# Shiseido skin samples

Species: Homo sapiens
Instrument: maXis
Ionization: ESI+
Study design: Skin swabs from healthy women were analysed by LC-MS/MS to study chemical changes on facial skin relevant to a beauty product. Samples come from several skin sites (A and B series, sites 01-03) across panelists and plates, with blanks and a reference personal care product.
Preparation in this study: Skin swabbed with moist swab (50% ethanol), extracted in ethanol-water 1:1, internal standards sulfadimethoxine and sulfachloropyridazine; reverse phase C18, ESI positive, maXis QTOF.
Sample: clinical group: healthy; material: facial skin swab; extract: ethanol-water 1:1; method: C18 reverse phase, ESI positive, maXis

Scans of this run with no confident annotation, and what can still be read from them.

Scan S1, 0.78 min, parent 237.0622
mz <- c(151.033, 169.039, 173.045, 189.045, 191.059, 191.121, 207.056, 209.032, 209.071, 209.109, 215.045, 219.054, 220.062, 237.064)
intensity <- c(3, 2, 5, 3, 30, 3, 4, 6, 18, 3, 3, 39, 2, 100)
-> Reads as metal adduct ion.

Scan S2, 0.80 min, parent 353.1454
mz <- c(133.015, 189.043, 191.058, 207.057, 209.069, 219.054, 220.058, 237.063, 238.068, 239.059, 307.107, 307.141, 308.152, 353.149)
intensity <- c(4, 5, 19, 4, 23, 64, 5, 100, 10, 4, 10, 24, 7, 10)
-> Best ion formula, uncertain: C20H21N2O4+.
Peaks:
- 353.149 C20H21N2O4+ (precursor)
- 307.141 C19H19N2O2+ (CH2O2 lost)
- 307.107 C18H15N2O3+ (C2H6O lost)
- 237.063 C14H9N2O2+
- 209.069 C13H9N2O+

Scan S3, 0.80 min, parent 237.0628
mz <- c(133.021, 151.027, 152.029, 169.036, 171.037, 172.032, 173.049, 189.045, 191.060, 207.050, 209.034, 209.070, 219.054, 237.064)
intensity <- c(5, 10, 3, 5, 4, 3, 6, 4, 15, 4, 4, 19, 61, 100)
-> Reads as metal adduct ion.

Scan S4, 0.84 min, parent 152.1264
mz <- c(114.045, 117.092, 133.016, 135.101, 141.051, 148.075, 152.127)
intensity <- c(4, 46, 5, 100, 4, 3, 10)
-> C6H18NO3+; most likely C6H14O3 as [M+NH4]+. No structure assigned. Class: Organooxygen compounds.
Ranked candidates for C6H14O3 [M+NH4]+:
- 1,1'-oxydi-2-propanol, CC(O)COCC(C)O: 17%
- poly(propylene glycol) macromolecule, CC(O)COC(C)CO: 12%
- 3-(3-hydroxypropoxy)propan-1-ol, OCCCOCCCO: 7%
- other: 64%
Peaks:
- 152.127 C6H18NO3+ (precursor)
- 135.101 C6H15O3+ (NH3 lost)
- 117.092 C6H13O2+ (H2O + NH3 lost)

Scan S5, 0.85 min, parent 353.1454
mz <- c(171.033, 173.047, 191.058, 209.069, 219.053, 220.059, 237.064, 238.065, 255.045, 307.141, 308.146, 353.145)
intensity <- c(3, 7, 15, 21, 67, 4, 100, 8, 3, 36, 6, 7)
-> Best ion formula, uncertain: C20H21N2O4+. A better scan would help confirm this.
Peaks:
- 237.064 C14H9N2O2+

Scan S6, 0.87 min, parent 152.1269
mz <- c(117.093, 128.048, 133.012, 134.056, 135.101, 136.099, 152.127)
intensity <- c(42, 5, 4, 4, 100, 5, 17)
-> C6H18NO3+; most likely C6H14O3 as [M+NH4]+. No structure assigned. Class: Organooxygen compounds.
Ranked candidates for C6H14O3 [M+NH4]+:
- 1,1'-oxydi-2-propanol, CC(O)COCC(C)O: 17%
- poly(propylene glycol) macromolecule, CC(O)COC(C)CO: 12%
- 3-(3-hydroxypropoxy)propan-1-ol, OCCCOCCCO: 7%
- other: 64%
Peaks:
- 152.127 C6H18NO3+ (precursor)
- 135.101 C6H15O3+ (NH3 lost)
- 117.093 C6H13O2+ (H2O + NH3 lost)

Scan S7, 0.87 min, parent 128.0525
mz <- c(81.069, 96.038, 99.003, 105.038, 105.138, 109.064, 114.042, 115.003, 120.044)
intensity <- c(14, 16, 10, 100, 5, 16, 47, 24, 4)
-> Best ion formula, uncertain: C6H10NS+. A better scan would help confirm this. Much of the strong signal is not assigned to this ion.

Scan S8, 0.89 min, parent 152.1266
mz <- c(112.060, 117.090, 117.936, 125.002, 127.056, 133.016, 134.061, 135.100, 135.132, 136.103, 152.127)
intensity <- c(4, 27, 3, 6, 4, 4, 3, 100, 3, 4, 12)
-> C6H18NO3+; most likely C6H14O3 as [M+NH4]+. No structure assigned. Class: Organooxygen compounds.
Ranked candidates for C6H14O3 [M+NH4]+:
- 1,1'-oxydi-2-propanol, CC(O)COCC(C)O: 17%
- poly(propylene glycol) macromolecule, CC(O)COC(C)CO: 12%
- 3-(3-hydroxypropoxy)propan-1-ol, OCCCOCCCO: 7%
- other: 64%
Peaks:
- 152.127 C6H18NO3+ (precursor)
- 135.100 C6H15O3+ (NH3 lost)
- 117.090 C6H13O2+ (H2O + NH3 lost)

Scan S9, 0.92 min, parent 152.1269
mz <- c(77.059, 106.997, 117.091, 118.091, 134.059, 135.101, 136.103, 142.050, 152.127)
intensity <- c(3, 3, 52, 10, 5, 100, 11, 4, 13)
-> C6H18NO3+; most likely C6H14O3 as [M+NH4]+. No structure assigned. Class: Organooxygen compounds.
Ranked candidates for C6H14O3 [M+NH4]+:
- 1,1'-oxydi-2-propanol, CC(O)COCC(C)O: 17%
- poly(propylene glycol) macromolecule, CC(O)COC(C)CO: 12%
- 3-(3-hydroxypropoxy)propan-1-ol, OCCCOCCCO: 7%
- other: 64%
Peaks:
- 152.127 C6H18NO3+ (precursor)
- 135.101 C6H15O3+ (NH3 lost)
- 117.091 C6H13O2+ (H2O + NH3 lost)

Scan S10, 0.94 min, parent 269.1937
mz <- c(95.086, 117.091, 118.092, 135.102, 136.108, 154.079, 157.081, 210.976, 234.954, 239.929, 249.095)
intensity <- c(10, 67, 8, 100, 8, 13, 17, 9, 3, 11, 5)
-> Ion formula C12H29O6+; adduct and structure open. A better scan would help confirm this.
Peaks:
- 135.102 C6H15O3+
- 117.091 C6H13O2+
- 95.086 C7H11+

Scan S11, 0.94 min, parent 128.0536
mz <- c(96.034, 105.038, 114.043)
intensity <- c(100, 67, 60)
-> Ion formula C6H10NS+; adduct and structure open. A better scan would help confirm this. Much of the strong signal is not assigned to this ion.

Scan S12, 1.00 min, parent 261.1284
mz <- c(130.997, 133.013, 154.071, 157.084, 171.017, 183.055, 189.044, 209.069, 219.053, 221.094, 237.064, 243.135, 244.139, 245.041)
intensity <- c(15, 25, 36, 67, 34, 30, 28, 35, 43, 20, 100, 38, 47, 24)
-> Best ion formula, uncertain: C10H22NaO6+. Another ion of the same compound would help confirm this.

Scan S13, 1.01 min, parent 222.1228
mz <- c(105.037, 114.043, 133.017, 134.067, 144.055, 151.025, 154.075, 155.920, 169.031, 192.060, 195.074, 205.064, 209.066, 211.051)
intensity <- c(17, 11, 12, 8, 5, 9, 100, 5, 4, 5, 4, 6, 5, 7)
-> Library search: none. Formula candidates: C11H16N3O2+ (37% of fragment height).

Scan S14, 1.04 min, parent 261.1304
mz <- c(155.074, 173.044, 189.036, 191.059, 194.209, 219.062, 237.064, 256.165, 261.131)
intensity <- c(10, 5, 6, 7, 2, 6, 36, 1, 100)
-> Best ion formula, uncertain: C10H22NaO6+. Another ion of the same compound would help confirm this.

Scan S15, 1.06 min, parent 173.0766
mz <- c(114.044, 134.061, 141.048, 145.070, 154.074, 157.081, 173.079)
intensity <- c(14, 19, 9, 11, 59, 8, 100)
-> Best ion formula, uncertain: C6H14NaO4+. Another ion of the same compound would help confirm this. Much of the strong signal is not assigned to this ion.
